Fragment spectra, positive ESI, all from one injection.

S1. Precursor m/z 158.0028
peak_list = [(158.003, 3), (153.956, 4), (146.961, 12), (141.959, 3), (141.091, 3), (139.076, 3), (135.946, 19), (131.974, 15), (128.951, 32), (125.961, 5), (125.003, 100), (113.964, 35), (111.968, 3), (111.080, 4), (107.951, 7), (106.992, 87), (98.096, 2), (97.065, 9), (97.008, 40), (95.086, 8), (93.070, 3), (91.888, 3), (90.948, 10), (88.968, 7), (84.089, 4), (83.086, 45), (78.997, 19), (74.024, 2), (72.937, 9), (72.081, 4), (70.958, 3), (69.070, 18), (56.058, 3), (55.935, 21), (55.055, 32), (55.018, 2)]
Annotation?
No confident formula. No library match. It comes off at 161 s.

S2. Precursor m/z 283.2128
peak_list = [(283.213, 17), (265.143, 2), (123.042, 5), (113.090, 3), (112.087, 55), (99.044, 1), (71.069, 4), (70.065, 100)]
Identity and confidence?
Ranked ion formulas (unconfirmed): C14H27N4O2+ 0.66. Top candidate: [M+H]+ of C14H26N4O2. If C14H27N4O2+: peaks explained: 112.087 C5H10N3+, 70.065 C4H8N+. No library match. It comes off at 165 s.

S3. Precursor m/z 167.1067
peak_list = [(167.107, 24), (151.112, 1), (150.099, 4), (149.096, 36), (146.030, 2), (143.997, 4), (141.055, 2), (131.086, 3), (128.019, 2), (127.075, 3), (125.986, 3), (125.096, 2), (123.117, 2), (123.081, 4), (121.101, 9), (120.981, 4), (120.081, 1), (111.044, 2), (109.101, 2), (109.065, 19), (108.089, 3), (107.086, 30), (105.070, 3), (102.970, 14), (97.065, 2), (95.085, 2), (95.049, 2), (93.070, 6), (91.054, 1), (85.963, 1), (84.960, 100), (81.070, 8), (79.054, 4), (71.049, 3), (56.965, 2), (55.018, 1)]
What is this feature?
The ion is C10H15O2+. It comes off at 158 s.

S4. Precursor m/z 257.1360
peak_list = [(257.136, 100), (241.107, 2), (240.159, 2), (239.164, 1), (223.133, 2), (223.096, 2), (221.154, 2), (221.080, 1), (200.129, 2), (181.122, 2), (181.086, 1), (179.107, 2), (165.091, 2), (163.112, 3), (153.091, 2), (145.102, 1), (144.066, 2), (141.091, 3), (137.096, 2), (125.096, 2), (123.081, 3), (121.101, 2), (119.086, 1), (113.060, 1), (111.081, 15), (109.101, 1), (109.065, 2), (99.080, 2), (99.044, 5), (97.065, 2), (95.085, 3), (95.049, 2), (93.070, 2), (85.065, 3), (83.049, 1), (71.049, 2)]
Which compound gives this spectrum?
Best ion formula, uncertain: C11H22NaO5+. Another ion of the same compound would help confirm this. Confidence 0.87. It comes off at 157 s.
Peak formulas, by exact mass: 71.049: C4H7O+ | 83.049: C5H7O+ | 85.065: C5H9O+ | 93.070: C7H9+ | 95.049: C6H7O+ | 95.085: C7H11+ | 97.065: C6H9O+ | 99.044: C5H7O2+ | 99.080: C6H11O+ | 109.065: C7H9O+ | 109.101: C8H13+ | 111.081: C7H11O+ | 113.060: C6H9O2+ | 119.086: C9H11+ | 121.101: C9H13+ | 123.081: C8H11O+ | 125.096: C8H13O+ | 137.096: C9H13O+ | 141.091: C8H13O2+ | 153.091: C9H13O2+ | 163.112: C11H15O+ (loss of H7NaO4) | 165.091: C10H13O2+ (loss of CH9NaO3) | 179.107: C11H15O2+ (loss of H7NaO3) | 181.122: C11H17O2+ (loss of H5NaO3) | 257.136: C11H22NaO5+ (precursor)

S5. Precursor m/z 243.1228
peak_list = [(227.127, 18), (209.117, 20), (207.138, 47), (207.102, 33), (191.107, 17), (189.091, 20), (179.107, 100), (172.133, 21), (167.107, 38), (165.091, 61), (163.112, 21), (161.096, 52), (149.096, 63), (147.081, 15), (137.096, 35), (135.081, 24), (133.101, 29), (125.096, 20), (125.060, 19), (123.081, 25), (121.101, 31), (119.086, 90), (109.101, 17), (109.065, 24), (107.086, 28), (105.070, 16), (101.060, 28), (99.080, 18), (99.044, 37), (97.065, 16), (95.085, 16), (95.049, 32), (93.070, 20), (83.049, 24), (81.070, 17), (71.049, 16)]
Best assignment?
Neutral losses: 2 H2O to 207.102, 3 H2O to 189.091, CH2O2 + H2O to 179.107, C6H10O5 to 81.070. Fragments with one fitting formula: 165.091 C10H13O2+, 163.112 C11H15O+, 149.096 C10H13O+, 137.096 C9H13O+, 135.081 C9H11O+, 133.101 C10H13+, 125.096 C8H13O+, 125.060 C7H9O2+, 123.081 C8H11O+, 121.101 C9H13+, 119.086 C9H11+, 109.101 C8H13+, 109.065 C7H9O+, 107.086 C8H11+, 105.070 C8H9+, 101.060 C5H9O2+, 99.080 C6H11O+, 99.044 C5H7O2+, 97.065 C6H9O+, 95.085 C7H11+, 95.049 C6H7O+, 93.070 C7H9+, 83.049 C5H7O+, 81.070 C6H9+, 71.049 C4H7O+. No confident formula. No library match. It comes off at 160 s.

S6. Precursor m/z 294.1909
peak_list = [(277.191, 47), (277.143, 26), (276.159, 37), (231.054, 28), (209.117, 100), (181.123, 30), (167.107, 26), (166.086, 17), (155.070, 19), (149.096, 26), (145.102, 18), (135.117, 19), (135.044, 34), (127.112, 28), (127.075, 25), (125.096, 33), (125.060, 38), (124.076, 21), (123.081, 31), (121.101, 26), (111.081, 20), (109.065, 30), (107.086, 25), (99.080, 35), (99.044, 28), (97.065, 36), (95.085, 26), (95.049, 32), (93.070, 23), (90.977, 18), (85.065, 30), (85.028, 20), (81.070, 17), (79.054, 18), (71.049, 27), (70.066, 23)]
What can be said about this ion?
Best ion formula, uncertain: C13H28NO6+. This scan alone may not settle the call. Confidence 0.81. It comes off at 157 s.
Peak formulas, by exact mass: 71.049: C4H7O+ | 79.054: C6H7+ | 81.070: C6H9+ | 85.028: C4H5O2+ | 85.065: C5H9O+ | 93.070: C7H9+ | 95.049: C6H7O+ | 95.085: C7H11+ | 97.065: C6H9O+ | 99.044: C5H7O2+ | 99.080: C6H11O+ | 107.086: C8H11+ | 109.065: C7H9O+ | 111.081: C7H11O+ | 121.101: C9H13+ | 123.081: C8H11O+ | 125.060: C7H9O2+ | 125.096: C8H13O+ | 127.075: C7H11O2+ | 127.112: C8H15O+ | 135.044: C8H7O2+ | 135.117: C10H15+ | 145.102: C11H13+ | 149.096: C10H13O+ | 155.070: C8H11O3+ | 167.107: C10H15O2+ | 181.123: C11H17O2+ | 209.117: C12H17O3+ (loss of CH11NO3)

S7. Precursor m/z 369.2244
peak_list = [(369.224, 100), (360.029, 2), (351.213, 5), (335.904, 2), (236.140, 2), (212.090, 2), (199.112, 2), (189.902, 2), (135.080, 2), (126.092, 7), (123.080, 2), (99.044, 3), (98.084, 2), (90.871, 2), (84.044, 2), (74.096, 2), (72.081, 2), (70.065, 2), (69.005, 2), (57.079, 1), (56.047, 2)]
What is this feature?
Neutral losses: H2O to 351.213. Fragments with one fitting formula: 135.080 C9H11O+, 126.092 C7H12NO+, 123.080 C8H11O+, 99.044 C5H7O2+, 84.044 C4H6NO+, 74.096 C4H12N+, 72.081 C4H10N+, 70.065 C4H8N+. Often a marker: 84.044 (glutamate or glutamine fragment), 70.065 (proline immonium); isomers are possible. No confident formula. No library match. It comes off at 164 s.

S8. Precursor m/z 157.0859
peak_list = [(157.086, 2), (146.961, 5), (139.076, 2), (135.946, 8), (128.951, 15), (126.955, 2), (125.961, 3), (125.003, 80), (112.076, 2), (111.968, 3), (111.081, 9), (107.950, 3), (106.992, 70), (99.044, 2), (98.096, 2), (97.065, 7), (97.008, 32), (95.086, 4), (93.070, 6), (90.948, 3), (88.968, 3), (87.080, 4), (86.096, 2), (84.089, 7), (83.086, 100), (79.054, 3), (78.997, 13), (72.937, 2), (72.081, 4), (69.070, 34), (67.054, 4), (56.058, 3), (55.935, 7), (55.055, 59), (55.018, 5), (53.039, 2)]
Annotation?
Ion C8H13O3+, likely [M+H]+ of C8H12O3; structure open. Much of the strong signal is not assigned to this ion. It comes off at 159 s.

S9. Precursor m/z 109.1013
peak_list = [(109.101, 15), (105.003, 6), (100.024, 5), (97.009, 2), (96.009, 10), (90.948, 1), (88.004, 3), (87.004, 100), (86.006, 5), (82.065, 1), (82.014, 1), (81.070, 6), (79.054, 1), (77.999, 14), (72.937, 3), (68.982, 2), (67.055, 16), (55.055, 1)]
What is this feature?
The ion is C8H13+. This scan alone may not settle the call. Much of the strong signal is not assigned to this ion. It comes off at 169 s.

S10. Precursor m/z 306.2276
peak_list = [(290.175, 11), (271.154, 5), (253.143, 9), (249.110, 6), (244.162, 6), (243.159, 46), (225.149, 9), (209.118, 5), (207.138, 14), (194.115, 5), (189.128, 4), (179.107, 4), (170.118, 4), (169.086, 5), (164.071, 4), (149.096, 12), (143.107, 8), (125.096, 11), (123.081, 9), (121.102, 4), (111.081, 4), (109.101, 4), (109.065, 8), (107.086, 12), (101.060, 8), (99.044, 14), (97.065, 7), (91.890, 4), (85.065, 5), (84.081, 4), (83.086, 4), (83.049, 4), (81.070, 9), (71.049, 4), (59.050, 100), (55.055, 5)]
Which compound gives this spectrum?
Best ion formula, uncertain: C15H32NO5+. Confidence 0.63. It comes off at 164 s.
Peak formulas, by exact mass: 55.055: C4H7+ | 59.050: C3H7O+ | 71.049: C4H7O+ | 81.070: C6H9+ | 83.086: C6H11+ | 85.065: C5H9O+ | 97.065: C6H9O+ | 99.044: C5H7O2+ | 101.060: C5H9O2+ | 107.086: C8H11+ | 109.065: C7H9O+ | 109.101: C8H13+ | 111.081: C7H11O+ | 121.102: C9H13+ | 123.081: C8H11O+ | 125.096: C8H13O+ | 143.107: C8H15O2+ | 149.096: C10H13O+ | 189.128: C13H17O+ | 207.138: C13H19O2+ (loss of C2H13NO3) | 225.149: C13H21O3+ (loss of C2H11NO2) | 243.159: C13H23O4+ (loss of C2H9NO)

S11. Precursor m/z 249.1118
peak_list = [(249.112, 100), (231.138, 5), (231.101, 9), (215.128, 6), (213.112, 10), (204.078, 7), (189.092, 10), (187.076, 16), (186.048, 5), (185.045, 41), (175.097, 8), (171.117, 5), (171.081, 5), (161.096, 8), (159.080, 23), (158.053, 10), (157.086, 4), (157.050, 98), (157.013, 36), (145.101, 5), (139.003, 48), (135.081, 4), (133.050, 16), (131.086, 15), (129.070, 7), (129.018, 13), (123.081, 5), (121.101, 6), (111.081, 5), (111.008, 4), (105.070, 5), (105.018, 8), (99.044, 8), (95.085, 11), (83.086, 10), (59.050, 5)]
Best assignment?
Best ion formula, uncertain: C14H17O4+. Confidence 0.81. It comes off at 159 s.
Peak formulas, by exact mass: 59.050: C3H7O+ | 83.086: C6H11+ | 95.085: C7H11+ | 99.044: C5H7O2+ | 105.018: C3H5O4+ | 105.070: C8H9+ | 111.008: C5H3O3+ | 111.081: C7H11O+ | 121.101: C9H13+ | 123.081: C8H11O+ | 129.018: C5H5O4+ | 129.070: C10H9+ | 131.086: C10H11+ | 133.050: C5H9O4+ | 135.081: C9H11O+ | 145.101: C11H13+ | 157.050: C7H9O4+ (loss of C7H8) | 157.086: C8H13O3+ (loss of C6H4O) | 159.080: C11H11O+ (loss of C3H6O3) | 161.096: C11H13O+ (loss of C3H4O3) | 171.081: C12H11O+ (loss of C2H6O3) | 171.117: C13H15+ (loss of CH2O4) | 187.076: C12H11O2+ (loss of C2H6O2) | 189.092: C12H13O2+ (loss of C2H4O2) | 231.101: C14H15O3+ (loss of H2O) | 249.112: C14H17O4+ (precursor)

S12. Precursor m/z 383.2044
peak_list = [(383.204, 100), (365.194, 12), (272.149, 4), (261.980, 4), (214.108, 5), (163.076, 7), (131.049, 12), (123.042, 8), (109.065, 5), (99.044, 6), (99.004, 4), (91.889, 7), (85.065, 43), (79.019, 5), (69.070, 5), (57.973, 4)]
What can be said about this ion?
Neutral losses: H2O to 365.194. Fragments with one fitting formula: 109.065 C7H9O+, 99.044 C5H7O2+, 85.065 C5H9O+, 69.070 C5H9+. Ranked ion formulas (unconfirmed): C18H32NaO7+ 0.49. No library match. It comes off at 165 s.

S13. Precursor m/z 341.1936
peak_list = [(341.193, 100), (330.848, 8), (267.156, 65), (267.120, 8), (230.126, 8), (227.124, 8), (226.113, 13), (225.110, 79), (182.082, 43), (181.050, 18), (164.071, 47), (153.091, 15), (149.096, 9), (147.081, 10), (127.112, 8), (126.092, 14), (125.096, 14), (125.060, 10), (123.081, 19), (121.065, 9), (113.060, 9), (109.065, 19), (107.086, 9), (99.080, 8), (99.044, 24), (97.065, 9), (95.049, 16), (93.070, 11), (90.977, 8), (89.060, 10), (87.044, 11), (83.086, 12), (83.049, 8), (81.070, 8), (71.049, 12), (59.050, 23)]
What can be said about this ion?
Ion C16H30NaO6+, likely [M+Na]+ of C16H30O6; structure open. This scan alone may not settle the call. Confidence 0.75. It comes off at 169 s.
Peak formulas, by exact mass: 59.050: C3H7O+ | 71.049: C4H7O+ | 81.070: C6H9+ | 83.049: C5H7O+ | 83.086: C6H11+ | 87.044: C4H7O2+ | 89.060: C4H9O2+ | 93.070: C7H9+ | 95.049: C6H7O+ | 97.065: C6H9O+ | 99.044: C5H7O2+ | 99.080: C6H11O+ | 107.086: C8H11+ | 109.065: C7H9O+ | 113.060: C6H9O2+ | 121.065: C8H9O+ | 123.081: C8H11O+ | 125.060: C7H9O2+ | 125.096: C8H13O+ | 127.112: C8H15O+ | 147.081: C10H11O+ | 149.096: C10H13O+ | 153.091: C9H13O2+ | 225.110: C10H18NaO4+ | 267.120: C12H20NaO5+ (loss of C4H10O) | 267.156: C13H24NaO4+ (loss of C3H6O2) | 341.193: C16H30NaO6+ (precursor)

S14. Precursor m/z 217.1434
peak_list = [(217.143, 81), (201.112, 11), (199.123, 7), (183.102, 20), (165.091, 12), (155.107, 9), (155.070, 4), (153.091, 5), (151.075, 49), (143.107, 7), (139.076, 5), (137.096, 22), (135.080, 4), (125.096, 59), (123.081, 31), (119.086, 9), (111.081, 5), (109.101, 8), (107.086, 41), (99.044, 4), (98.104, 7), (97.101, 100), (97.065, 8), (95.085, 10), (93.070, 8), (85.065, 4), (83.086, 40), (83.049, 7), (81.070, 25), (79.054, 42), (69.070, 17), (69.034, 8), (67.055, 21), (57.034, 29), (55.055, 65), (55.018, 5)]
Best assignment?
Tentatively the lipid MG 8:0;O (C11H22O5, [M+H-H2O]+). Confidence 0.75. It comes off at 158 s.
Peak formulas, by exact mass: 55.018: C3H3O+ | 55.055: C4H7+ | 57.034: C3H5O+ | 67.055: C5H7+ | 69.034: C4H5O+ | 69.070: C5H9+ | 79.054: C6H7+ | 81.070: C6H9+ | 83.049: C5H7O+ | 83.086: C6H11+ | 85.065: C5H9O+ | 93.070: C7H9+ | 95.085: C7H11+ | 97.065: C6H9O+ | 97.101: C7H13+ | 99.044: C5H7O2+ | 107.086: C8H11+ | 109.101: C8H13+ | 111.081: C7H11O+ | 119.086: C9H11+ (loss of C2H10O4) | 123.081: C8H11O+ (loss of C3H10O3) | 125.096: C8H13O+ (loss of C3H8O3) | 135.080: C9H11O+ (loss of C2H10O3) | 137.096: C9H13O+ (loss of C2H8O3) | 139.076: C8H11O2+ (loss of C3H10O2) | 143.107: C8H15O2+ (loss of C3H6O2) | 151.075: C9H11O2+ (loss of C2H10O2) | 153.091: C9H13O2+ (loss of C2H8O2) | 155.070: C8H11O3+ (loss of C3H10O) | 155.107: C9H15O2+ (loss of C2H6O2) | 165.091: C10H13O2+ (loss of CH8O2) | 183.102: C10H15O3+ (loss of CH6O) | 201.112: C10H17O4+ (loss of CH4) | 217.143: C11H21O4+ (precursor)

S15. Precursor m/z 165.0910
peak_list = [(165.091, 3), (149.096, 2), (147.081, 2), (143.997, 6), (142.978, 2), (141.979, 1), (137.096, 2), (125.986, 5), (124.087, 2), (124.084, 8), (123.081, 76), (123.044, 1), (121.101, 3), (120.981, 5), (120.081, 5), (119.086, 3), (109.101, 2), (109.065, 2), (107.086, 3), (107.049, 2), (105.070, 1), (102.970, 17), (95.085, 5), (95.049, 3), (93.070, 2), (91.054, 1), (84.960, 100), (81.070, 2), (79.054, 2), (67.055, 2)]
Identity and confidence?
The ion is C10H13O2+. Much of the strong signal is not assigned to this ion. It comes off at 167 s.

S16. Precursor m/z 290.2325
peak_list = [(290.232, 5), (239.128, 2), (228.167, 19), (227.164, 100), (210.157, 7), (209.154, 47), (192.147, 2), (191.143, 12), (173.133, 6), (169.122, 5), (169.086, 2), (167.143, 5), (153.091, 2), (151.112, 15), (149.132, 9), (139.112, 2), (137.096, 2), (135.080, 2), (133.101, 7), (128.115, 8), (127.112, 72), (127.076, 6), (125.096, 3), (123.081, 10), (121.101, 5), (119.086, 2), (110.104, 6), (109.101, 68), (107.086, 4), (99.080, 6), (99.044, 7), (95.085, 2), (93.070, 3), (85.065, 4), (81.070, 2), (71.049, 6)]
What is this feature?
Ion C15H32NO4+, likely [M+NH4]+ of C15H28O4; structure open. Confidence 0.85. It comes off at 170 s.
Peak formulas, by exact mass: 71.049: C4H7O+ | 85.065: C5H9O+ | 99.044: C5H7O2+ | 99.080: C6H11O+ | 107.086: C8H11+ | 109.101: C8H13+ | 121.101: C9H13+ | 123.081: C8H11O+ | 127.076: C7H11O2+ | 127.112: C8H15O+ | 133.101: C10H13+ | 149.132: C11H17+ | 151.112: C10H15O+ | 173.133: C13H17+ | 191.143: C13H19O+ (loss of C2H13NO3) | 209.154: C13H21O2+ (loss of C2H11NO2) | 227.164: C13H23O3+ (loss of C2H9NO) | 290.232: C15H32NO4+ (precursor)

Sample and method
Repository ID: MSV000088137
